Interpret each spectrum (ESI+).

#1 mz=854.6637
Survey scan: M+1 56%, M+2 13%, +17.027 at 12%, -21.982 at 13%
60.0813 2
86.0970 8 C5H12N+
125.0001 3
162.9554 2
184.0735 100 C5H15NO4P+
854.6712 8 C49H93NO8P+ (precursor)
Assignment: Ion formula probably C49H93NO8P+. (p = 0.85). Observed at 12.0 min.

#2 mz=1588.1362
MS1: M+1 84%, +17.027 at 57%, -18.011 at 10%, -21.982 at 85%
125.0001 4
184.0735 100 C5H15NO4P+
185.0773 2
198.0892 1
782.5713 1
806.5710 1
Assignment: Ion formula probably C90H161N2O16P2+. Observed at 9.8 min.

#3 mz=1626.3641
125.0002 4 C2H6O4P+
184.0736 100 C5H15NO4P+
813.6870 1
Assignment: Probably SM 42:2;O2, C47H93N2O6P, as [2M+H]+. This ion alone may not settle the call. (p = 0.90). Observed at 12.1 min.

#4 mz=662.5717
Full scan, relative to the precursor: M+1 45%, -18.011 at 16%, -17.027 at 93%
57.0706 16 C4H9+
67.0548 12 C5H7+
81.0706 16 C6H9+
95.0860 22 C7H11+
119.0858 12 C9H11+
121.1013 13 C9H13+
133.1003 11
203.1802 23 C15H23+
215.0499 22
215.0718 54 C13H11O3+
215.0942 32 C13H13NO2+•
264.2697 34 C18H34N+
269.2273 14 C20H29+
278.2838 13
301.6808 16
341.3050 100
439.2045 13
495.2665 25
Assignment: Ion formula probably C41H76NO5+. (p = 0.74). Observed at 12.0 min.

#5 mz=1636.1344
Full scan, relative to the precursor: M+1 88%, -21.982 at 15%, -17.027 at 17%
125.0002 4
184.0737 100 C5H15NO4P+
185.0769 1
198.0896 2
780.5560 2
856.5879 2
Assignment: Ion formula probably C94H161N2O16P2+. Observed at 9.1 min.

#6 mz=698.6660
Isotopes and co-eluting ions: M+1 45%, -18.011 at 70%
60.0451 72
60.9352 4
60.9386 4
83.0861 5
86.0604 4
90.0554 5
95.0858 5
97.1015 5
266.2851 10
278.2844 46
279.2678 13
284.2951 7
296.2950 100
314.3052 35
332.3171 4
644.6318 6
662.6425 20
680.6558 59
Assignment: The ion is C43H88NO5+. Observed at 12.6 min.

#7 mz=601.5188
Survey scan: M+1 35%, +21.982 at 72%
55.0550 22 C4H7+
67.0550 81 C5H7+
69.0706 57 C5H9+
79.0550 19 C6H7+
81.0705 100 C6H9+
83.0862 47 C6H11+
93.0704 30 C7H9+
95.0861 100 C7H11+
97.1016 29 C7H13+
107.0859 16 C8H11+
109.1017 47 C8H13+
121.1015 34 C9H13+
123.1172 24 C9H15+
135.1171 28 C10H15+
149.1328 16 C11H17+
215.0214 22
265.2522 18
601.5196 85 C39H69O4+ (precursor)
Assignment: C39H69O4+; most likely C39H70O5 as [M+H-H2O]+. No structure assigned. Class: Glycerolipids. (p = 0.90). Observed at 9.4 min.

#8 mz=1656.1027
125.0002 4
184.0737 100 C5H15NO4P+
198.0893 2
778.5403 2
878.5705 2
Assignment: Probably PC 40:9, C48H78NO8P, as [2M+H]+. This ion alone may not settle the call. (p = 0.79). Observed at 8.4 min.

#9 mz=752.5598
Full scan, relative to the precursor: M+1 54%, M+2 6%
60.0815 2
86.0971 7 C5H12N+
125.0002 3
184.0737 100 C5H15NO4P+
Assignment: C43H79NO7P+; most likely C43H78NO7P as [M+H]+. No structure assigned. Class: Glycerophospholipids. A better scan would help confirm this. (p = 0.91). Observed at 9.4 min.

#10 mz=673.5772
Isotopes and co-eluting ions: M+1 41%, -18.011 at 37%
57.0706 18 C4H9+
69.0705 8 C5H9+
71.0862 25 C5H11+
81.0705 12 C6H9+
83.0862 9 C6H11+
85.1018 12 C6H13+
95.0860 19 C7H11+
107.0860 10 C8H11+
109.1015 11 C8H13+
121.1015 11 C9H13+
149.1326 8 C11H17+
177.1641 17 C13H21+
179.1433 15 C12H19O+
277.2161 9
333.2789 98
371.2944 18
389.3054 100 C25H41O3+
673.5772 41 C43H77O5+ (precursor)
Assignment: Ion formula probably C43H77O5+. This ion alone may not settle the call. (p = 0.52). Observed at 11.5 min.

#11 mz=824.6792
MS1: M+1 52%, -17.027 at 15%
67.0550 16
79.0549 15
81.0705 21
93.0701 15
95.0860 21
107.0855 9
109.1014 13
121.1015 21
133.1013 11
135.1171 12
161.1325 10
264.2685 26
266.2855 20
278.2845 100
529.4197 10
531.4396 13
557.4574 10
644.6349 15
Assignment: Fragments with one fitting formula: 135.1171 C10H15+, 133.1013 C10H13+, 121.1015 C9H13+, 109.1014 C8H13+, 107.0855 C8H11+, 95.0860 C7H11+, 93.0701 C7H9+, 81.0705 C6H9+, 79.0549 C6H7+, 67.0550 C5H7+. No confident formula. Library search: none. Observed at 12.9 min.

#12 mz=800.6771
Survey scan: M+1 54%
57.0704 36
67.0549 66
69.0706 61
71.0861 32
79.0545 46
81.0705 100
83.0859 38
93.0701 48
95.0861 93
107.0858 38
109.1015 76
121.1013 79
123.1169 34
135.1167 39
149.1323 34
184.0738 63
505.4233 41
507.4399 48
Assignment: Fragments with one fitting formula: 123.1169 C9H15+, 121.1013 C9H13+, 109.1015 C8H13+, 107.0858 C8H11+, 95.0861 C7H11+, 93.0701 C7H9+, 83.0859 C6H11+, 81.0705 C6H9+, 79.0545 C6H7+, 71.0861 C5H11+, 69.0706 C5H9+, 67.0549 C5H7+, 57.0704 C4H9+. No confident formula. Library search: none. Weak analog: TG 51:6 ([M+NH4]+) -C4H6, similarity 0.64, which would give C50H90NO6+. Observed at 13.2 min.

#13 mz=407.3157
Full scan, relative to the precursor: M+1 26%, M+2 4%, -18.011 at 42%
69.0705 5 C5H9+
81.0705 5 C6H9+
93.0704 5 C7H9+
95.0861 5 C7H11+
107.0860 11 C8H11+
109.1016 4 C8H13+
121.1017 10 C9H13+
149.1328 6 C11H17+
167.1433 4 C11H19O+
177.1643 9 C13H21+
179.1434 11 C12H19O+
216.0759 4
277.2159 5
333.2790 47
351.2899 18 C22H39O3+ (loss of C3H4O)
371.2932 4
389.3069 9 C25H41O3+ (loss of H2O)
407.3161 100 C25H43O4+ (precursor)
Assignment: The ion is C25H43O4+. May be an in-source fragment. (p = 0.98). Observed at 12.3 min.

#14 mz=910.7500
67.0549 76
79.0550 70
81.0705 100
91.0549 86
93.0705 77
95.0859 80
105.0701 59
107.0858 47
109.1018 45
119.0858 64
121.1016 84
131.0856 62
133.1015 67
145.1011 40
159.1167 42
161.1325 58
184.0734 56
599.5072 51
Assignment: Fragments with one fitting formula: 133.1015 C10H13+, 131.0856 C10H11+, 121.1016 C9H13+, 119.0858 C9H11+, 109.1018 C8H13+, 107.0858 C8H11+, 105.0701 C8H9+, 95.0859 C7H11+, 93.0705 C7H9+, 91.0549 C7H7+, 81.0705 C6H9+, 79.0550 C6H7+, 67.0549 C5H7+. Possible markers: 91.0549 (benzyl or tropylium). No confident formula. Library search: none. The spectrum may be mixed. Observed at 12.5 min.

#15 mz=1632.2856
125.0001 4
184.0736 100 C5H15NO4P+
185.0771 4
198.0894 1
816.6489 5
Assignment: Probably PC 38:1, C46H90NO8P, as [2M+H]+. This ion alone may not settle the call. (p = 0.83). Observed at 12.1 min.

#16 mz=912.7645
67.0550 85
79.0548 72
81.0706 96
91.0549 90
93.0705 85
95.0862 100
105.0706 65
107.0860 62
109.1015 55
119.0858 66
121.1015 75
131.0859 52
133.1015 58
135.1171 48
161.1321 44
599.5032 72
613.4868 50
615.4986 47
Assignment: Fragments with one fitting formula: 135.1171 C10H15+, 133.1015 C10H13+, 131.0859 C10H11+, 121.1015 C9H13+, 119.0858 C9H11+, 109.1015 C8H13+, 107.0860 C8H11+, 105.0706 C8H9+, 95.0862 C7H11+, 93.0705 C7H9+, 91.0549 C7H7+, 81.0706 C6H9+, 79.0548 C6H7+, 67.0550 C5H7+. Possible markers: 91.0549 (benzyl or tropylium). No confident formula. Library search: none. The spectrum may be mixed. Observed at 12.8 min.

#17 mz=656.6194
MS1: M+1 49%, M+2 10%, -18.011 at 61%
57.0706 8 C4H9+
60.0451 97 C2H6NO+
71.0862 7 C5H11+
81.0705 8 C6H9+
83.0863 10 C6H11+
95.0863 9 C7H11+
97.1017 7 C7H13+
264.2689 35 C18H34N+
266.2855 14 C18H36N+
278.2846 50 C19H36N+
279.2678 16
282.2794 25 C18H36NO+
296.2950 100
300.2897 7
314.3053 37
342.3370 9 C21H44NO2+
620.5983 23 C40H78NO3+ (loss of 2 H2O)
638.6089 86 C40H80NO4+ (loss of H2O)
Assignment: The ion is C40H82NO5+. Class: Sphingolipids. (p = 1.00). Observed at 11.8 min.

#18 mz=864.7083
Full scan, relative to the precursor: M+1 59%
60.9390 31
67.0549 57 C5H7+
69.0705 40 C5H9+
79.0548 60 C6H7+
81.0706 66 C6H9+
83.0863 34 C6H11+
93.0705 65 C7H9+
95.0861 74 C7H11+
107.0858 45 C8H11+
109.1018 43 C8H13+
119.0860 36 C9H11+
121.1015 72 C9H13+
133.1013 36 C10H13+
135.1171 34 C10H15+
147.1170 30 C11H15+
565.4240 48
569.4539 46
599.5019 100
Assignment: The ion is C55H94NO6+. Class: Glycerolipids. (p = 0.98). Observed at 13.4 min.

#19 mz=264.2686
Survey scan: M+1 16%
82.0658 5 C5H8N+ (loss of C13H26)
96.0813 1 C6H10N+ (loss of C12H24)
264.2688 100 C18H34N+ (precursor)
Assignment: The ion is C18H34N+. (p = 1.00). Observed at 13.3 min.

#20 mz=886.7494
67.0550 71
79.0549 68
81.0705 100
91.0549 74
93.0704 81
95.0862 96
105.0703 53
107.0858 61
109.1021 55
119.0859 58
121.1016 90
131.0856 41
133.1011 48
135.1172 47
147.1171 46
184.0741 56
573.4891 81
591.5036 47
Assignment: Fragments with one fitting formula: 147.1171 C11H15+, 135.1172 C10H15+, 131.0856 C10H11+, 121.1016 C9H13+, 119.0859 C9H11+, 109.1021 C8H13+, 107.0858 C8H11+, 105.0703 C8H9+, 95.0862 C7H11+, 93.0704 C7H9+, 91.0549 C7H7+, 81.0705 C6H9+, 79.0549 C6H7+, 67.0550 C5H7+. Possible markers: 91.0549 (benzyl or tropylium). No confident formula. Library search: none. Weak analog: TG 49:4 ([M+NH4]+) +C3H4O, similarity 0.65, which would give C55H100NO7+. The spectrum may be mixed. Observed at 12.8 min.

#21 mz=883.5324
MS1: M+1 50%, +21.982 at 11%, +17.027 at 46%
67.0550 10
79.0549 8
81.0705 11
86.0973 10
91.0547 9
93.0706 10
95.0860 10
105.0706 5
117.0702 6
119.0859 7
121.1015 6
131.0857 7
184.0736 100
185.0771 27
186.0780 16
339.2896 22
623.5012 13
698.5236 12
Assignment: Fragments with one fitting formula: 131.0857 C10H11+, 121.1015 C9H13+, 119.0859 C9H11+, 117.0702 C9H9+, 105.0706 C8H9+, 95.0860 C7H11+, 93.0706 C7H9+, 91.0547 C7H7+, 86.0973 C5H12N+, 81.0705 C6H9+, 79.0549 C6H7+, 67.0550 C5H7+. No confident formula. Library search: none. Observed at 8.6 min.

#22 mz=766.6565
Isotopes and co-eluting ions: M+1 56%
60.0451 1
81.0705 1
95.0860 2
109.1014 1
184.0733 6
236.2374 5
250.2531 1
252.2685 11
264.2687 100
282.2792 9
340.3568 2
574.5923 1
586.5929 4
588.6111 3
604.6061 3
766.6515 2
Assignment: The ion is C46H88NO7+. Observed at 12.3 min.

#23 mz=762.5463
60.0817 2
86.0971 8 C5H12N+
87.1003 1
125.0002 3
184.0737 100 C5H15NO4P+
185.0772 25
186.0782 9
Assignment: Ion formula probably C44H77NO7P+. Class: Glycerophospholipids. (p = 0.78) The spectrum may be mixed. Observed at 10.7 min.

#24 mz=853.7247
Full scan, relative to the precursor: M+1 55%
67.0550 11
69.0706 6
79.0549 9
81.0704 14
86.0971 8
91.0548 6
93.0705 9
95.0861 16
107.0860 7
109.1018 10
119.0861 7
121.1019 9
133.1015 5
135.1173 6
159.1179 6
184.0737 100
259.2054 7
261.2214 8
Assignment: Fragments with one fitting formula: 159.1179 C12H15+, 135.1173 C10H15+, 133.1015 C10H13+, 121.1019 C9H13+, 119.0861 C9H11+, 109.1018 C8H13+, 107.0860 C8H11+, 95.0861 C7H11+, 93.0705 C7H9+, 91.0548 C7H7+, 86.0971 C5H12N+, 81.0704 C6H9+, 79.0549 C6H7+, 69.0706 C5H9+, 67.0550 C5H7+. No confident formula. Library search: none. Observed at 12.9 min.

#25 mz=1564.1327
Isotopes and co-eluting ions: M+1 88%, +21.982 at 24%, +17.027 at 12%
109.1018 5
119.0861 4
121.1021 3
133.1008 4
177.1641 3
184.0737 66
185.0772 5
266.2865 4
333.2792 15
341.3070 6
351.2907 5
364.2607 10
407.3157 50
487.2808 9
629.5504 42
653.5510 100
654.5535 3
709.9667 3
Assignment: Ion formula probably C88H161N2O16P2+. This ion alone may not settle the call. Much of the strong signal is not assigned to this ion. Observed at 11.2 min.

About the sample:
Organism or sample type: Danio rerio
Acquired on: Thermo Q Exactive HF-X Orbitrap
Sample metadata: material: muscle; time: 4 weeks; genotype: tango2 mutant; method: reversed phase C18, positive/negative switching, lipidomics; chromatography: Reversed phase; ACQUITY UPLC BEH C18 (100 x 2.1mm,1.7um)
Project: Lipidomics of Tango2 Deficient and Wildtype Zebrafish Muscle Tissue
